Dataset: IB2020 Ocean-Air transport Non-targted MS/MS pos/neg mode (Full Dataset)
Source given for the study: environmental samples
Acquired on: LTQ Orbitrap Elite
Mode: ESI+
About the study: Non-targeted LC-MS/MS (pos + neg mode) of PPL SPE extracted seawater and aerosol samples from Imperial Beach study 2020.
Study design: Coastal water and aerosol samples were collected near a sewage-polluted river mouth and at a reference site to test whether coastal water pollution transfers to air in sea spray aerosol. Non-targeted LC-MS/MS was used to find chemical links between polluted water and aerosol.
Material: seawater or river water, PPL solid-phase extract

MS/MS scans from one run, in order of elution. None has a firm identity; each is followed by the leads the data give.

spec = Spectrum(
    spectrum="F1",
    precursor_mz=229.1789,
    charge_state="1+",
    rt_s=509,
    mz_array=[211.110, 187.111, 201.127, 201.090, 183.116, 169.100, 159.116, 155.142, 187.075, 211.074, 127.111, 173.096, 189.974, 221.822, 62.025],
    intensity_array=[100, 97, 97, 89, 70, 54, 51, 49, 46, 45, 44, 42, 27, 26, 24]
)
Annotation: Ion formula C13H25O3+; adduct and structure open. This scan alone may not settle the call.

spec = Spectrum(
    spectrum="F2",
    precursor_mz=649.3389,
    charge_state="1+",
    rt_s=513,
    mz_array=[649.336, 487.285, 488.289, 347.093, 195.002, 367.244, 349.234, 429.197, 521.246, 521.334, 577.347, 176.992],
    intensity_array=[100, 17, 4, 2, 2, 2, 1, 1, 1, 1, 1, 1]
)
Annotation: Likely formula C29H54O14 ([M+Na]+, ion C29H54NaO14+). Class: Glycerolipids.
Peak assignments: 649.336 C29H54NaO14+ precursor; 487.285 C23H44NaO9+; 367.244 C19H36NaO5+; 349.234 C21H33O4+; 347.093 C12H20NaO10+

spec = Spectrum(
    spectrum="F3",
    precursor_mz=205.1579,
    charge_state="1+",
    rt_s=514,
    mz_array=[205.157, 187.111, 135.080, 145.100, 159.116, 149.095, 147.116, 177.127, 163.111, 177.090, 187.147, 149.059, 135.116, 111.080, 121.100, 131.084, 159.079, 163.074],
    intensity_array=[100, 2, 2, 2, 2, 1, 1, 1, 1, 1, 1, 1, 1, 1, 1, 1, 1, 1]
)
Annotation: Ion formula C14H21O+; adduct and structure open.
Peak assignments: 205.157 C14H21O+ precursor; 187.147 C14H19+; 177.127 C12H17O+; 163.111 C11H15O+; 159.116 C12H15+; 149.095 C10H13O+; 147.116 C11H15+; 145.100 C11H13+; 135.116 C10H15+; 135.080 C9H11O+; 131.084 C10H11+; 121.100 C9H13+; 111.080 C7H11O+

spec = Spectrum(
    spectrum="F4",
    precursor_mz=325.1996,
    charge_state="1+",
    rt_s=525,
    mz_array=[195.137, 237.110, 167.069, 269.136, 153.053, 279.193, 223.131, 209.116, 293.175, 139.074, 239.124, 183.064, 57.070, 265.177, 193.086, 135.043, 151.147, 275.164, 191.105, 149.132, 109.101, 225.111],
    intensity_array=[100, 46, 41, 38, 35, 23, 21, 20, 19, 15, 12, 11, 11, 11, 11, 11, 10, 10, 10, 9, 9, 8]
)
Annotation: Likely formula C18H28O5 ([M+H]+, ion C18H29O5+). This scan alone may not settle the call.
Peak assignments: 279.193 C17H27O3+; 269.136 C14H21O5+; 237.110 C13H17O4+; 225.111 C12H17O4+; 223.131 C13H19O3+; 209.116 C12H17O3+; 195.137 C12H19O2+; 191.105 C12H15O2+; 183.064 C9H11O4+; 167.069 C9H11O3+; 153.053 C8H9O3+; 151.147 C11H19+; 149.132 C11H17+; 139.074 C8H11O2+; 135.043 C8H7O2+; 109.101 C8H13+; 57.070 C4H9+

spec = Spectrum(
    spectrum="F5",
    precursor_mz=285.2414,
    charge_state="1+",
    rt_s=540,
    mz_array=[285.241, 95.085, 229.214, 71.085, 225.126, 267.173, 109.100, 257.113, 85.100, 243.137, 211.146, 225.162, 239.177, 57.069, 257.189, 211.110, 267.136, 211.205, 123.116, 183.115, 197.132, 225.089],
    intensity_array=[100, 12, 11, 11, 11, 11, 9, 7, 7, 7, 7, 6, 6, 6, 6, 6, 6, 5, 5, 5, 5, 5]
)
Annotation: Ion formula C17H33O3+; adduct and structure open. This scan alone may not settle the call.

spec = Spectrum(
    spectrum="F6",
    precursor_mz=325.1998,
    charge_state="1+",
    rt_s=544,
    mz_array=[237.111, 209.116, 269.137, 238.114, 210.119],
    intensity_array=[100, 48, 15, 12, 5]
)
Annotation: Likely formula C18H28O5 ([M+H]+, ion C18H29O5+).
Peak assignments: 269.137 C14H21O5+; 237.111 C13H17O4+; 209.116 C12H17O3+

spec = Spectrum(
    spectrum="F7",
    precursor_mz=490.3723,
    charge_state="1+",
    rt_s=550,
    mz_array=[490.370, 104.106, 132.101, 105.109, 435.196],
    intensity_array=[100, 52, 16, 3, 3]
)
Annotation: [M+H]+ of C26H51NO7; probably LDGCC 16:0, CCCCCCCCCCCCCCCC(=O)OCC(O)COC(OCC[N+](C)(C)C)C(=O)[O-] or a near isomer.
Structure candidates for C26H51NO7 [M+H]+, most likely first: LDGCC 16:0, CCCCCCCCCCCCCCCC(=O)OCC(O)COC(OCC[N+](C)(C)C)C(=O)[O-] (84%); not listed (16%)
Peak assignments: 490.370 C26H52NO7+ precursor; 132.101 C6H14NO2+; 104.106 C5H14NO+

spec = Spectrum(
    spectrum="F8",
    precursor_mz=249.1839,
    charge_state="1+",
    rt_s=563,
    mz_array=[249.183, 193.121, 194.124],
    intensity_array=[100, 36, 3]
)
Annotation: Likely 3',5'-Bis(tert-butyl)-4'-hydroxyacetophenone, CC(=O)c1cc(C(C)(C)C)c(O)c(C(C)(C)C)c1 (C16H24O2, [M+H]+).
Structure candidates for C16H24O2 [M+H]+, most likely first: 3',5'-Bis(tert-butyl)-4'-hydroxyacetophenone, CC(=O)c1cc(C(C)(C)C)c(O)c(C(C)(C)C)c1 (86%); 1-(3,5-dibutyl-4-hydroxyphenyl)ethanone, CCCCc1cc(C(C)=O)cc(CCCC)c1O (4%); not listed (10%)
Peak assignments: 249.183 C16H25O2+ precursor; 193.121 C12H17O2+ from *c1cc(C(C)=O)cc(C(C)(C)C)c1O

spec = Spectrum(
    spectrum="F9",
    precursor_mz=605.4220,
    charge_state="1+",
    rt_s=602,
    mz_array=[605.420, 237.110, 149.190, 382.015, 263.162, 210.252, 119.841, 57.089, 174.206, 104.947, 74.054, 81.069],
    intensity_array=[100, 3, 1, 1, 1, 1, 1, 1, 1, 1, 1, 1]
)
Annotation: Tentative composition C30H62NaO10+. Another ion of the same compound would help confirm this.

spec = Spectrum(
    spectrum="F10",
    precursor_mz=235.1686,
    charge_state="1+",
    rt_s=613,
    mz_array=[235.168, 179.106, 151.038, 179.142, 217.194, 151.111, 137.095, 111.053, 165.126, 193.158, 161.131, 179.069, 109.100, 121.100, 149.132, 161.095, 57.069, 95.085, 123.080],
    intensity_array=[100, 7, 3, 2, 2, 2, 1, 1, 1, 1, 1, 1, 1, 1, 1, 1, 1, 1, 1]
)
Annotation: [M+H]+ of C15H22O2; best candidate, uncertain: 3,5-Ditert-butyl-4-hydroxybenzaldehyde, CC(C)(C)c1cc(C=O)cc(C(C)(C)C)c1O.
Structure candidates for C15H22O2 [M+H]+, most likely first: 3,5-Ditert-butyl-4-hydroxybenzaldehyde, CC(C)(C)c1cc(C=O)cc(C(C)(C)C)c1O (50%); 3,5-Di-tert-butylsalicylaldehyde, CC(C)(C)c1cc(C=O)c(O)c(C(C)(C)C)c1 (8%); not listed (42%)
Peak assignments: 235.168 C15H23O2+ precursor; 193.158 C13H21O+; 179.142 C12H19O+; 179.106 C11H15O2+; 165.126 C11H17O+; 161.131 C12H17+; 161.095 C11H13O+; 151.111 C10H15O+; 149.132 C11H17+; 137.095 C9H13O+; 123.080 C8H11O+; 121.100 C9H13+; 109.100 C8H13+; 95.085 C7H11+; 57.069 C4H9+

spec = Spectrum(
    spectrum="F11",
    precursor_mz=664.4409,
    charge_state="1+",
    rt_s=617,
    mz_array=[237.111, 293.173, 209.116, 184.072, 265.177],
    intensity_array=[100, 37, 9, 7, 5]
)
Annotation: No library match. Formula candidates: C37H62NO9+ 0.22.

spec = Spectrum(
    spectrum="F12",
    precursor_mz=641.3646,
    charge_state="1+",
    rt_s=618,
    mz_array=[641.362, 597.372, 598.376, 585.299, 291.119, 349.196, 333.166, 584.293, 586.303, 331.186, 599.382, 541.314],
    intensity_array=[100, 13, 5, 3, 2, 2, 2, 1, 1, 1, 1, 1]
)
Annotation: Likely formula C35H54O9 ([M+Na]+, ion C35H54NaO9+). This scan alone may not settle the call.
Peak assignments: 641.362 C35H54NaO9+ precursor; 597.372 C34H54NaO7+; 585.299 C31H46NaO9+; 541.314 C32H45O7+; 349.196 C18H30NaO5+; 333.166 C17H26NaO5+; 331.186 C18H28NaO4+; 291.119 C14H20NaO5+

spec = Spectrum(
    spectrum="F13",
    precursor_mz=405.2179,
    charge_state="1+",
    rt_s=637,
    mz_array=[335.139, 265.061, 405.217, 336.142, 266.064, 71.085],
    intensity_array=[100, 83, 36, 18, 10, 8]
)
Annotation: Likely formula C23H33O4P ([M+H]+, ion C23H34O4P+).
Structure candidates for C23H33O4P [M+H]+, most likely first: CCC(C)(C)c1ccc(OP(=O)(OC)Oc2ccc(C(C)(C)CC)cc2)cc1 (in silico) (17%); not listed (83%)
Peak assignments: 405.217 C23H34O4P+ precursor; 335.139 C18H24O4P+; 265.061 C13H14O4P+; 71.085 C5H11+

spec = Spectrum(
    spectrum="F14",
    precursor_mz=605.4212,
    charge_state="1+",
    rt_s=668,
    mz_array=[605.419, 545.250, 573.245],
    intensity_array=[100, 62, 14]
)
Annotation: Ion formula C30H62NaO10+; adduct and structure open. Another ion of the same compound would help confirm this.

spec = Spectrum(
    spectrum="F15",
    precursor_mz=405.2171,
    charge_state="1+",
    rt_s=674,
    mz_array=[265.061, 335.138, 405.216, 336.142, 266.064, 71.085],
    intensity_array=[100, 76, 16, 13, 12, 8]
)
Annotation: Likely formula C23H33O4P ([M+H]+, ion C23H34O4P+). Class: Organic phosphoric acids and derivatives.
Structure candidates for C23H33O4P [M+H]+, most likely first: CCC(C)(C)c1ccc(OP(=O)(OC)Oc2ccc(C(C)(C)CC)cc2)cc1 (in silico) (17%); not listed (83%)
Peak assignments: 405.216 C23H34O4P+ precursor; 335.138 C18H24O4P+; 265.061 C13H14O4P+; 71.085 C5H11+
